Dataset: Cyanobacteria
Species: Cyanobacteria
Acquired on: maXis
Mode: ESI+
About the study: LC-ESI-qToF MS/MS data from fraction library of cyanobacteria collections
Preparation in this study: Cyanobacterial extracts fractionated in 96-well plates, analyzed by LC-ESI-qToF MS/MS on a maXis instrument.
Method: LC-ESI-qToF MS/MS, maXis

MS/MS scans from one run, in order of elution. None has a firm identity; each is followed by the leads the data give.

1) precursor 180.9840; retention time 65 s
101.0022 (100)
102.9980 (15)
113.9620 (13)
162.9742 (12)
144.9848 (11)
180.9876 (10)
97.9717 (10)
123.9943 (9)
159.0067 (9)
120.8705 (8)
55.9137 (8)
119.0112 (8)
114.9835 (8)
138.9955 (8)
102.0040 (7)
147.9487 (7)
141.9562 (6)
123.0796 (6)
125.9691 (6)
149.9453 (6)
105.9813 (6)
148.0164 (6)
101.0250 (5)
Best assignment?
Best ion formula, uncertain: C6H7Cl2O2+. May be an in-source fragment. Much of the strong signal is not assigned to this ion.

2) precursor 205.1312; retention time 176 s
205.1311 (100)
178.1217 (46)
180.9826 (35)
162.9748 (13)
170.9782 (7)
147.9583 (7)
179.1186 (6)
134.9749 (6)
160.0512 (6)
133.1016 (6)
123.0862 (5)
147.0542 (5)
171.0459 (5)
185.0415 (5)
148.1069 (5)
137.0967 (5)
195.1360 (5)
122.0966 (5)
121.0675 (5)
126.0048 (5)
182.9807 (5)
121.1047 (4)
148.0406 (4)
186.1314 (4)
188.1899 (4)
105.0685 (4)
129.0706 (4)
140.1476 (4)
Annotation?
Best ion formula, uncertain: C10H18N2NaO+. A better scan would help confirm this.

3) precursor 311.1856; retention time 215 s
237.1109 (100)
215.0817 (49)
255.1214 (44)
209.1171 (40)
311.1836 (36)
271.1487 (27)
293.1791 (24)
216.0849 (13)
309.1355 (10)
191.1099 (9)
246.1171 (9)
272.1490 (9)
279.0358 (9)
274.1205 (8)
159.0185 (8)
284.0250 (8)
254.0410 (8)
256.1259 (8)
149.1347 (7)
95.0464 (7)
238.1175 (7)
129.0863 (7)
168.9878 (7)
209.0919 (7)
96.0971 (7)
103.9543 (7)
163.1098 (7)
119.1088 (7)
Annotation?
Best ion formula, uncertain: C17H27O5+. Confidence 0.58.
Peak formulas, by exact mass: 163.1098 C11H15O+; 209.1171 C12H17O3+; 237.1109 C13H17O4+; 255.1214 C13H19O5+; 311.1836 C17H27O5+ precursor
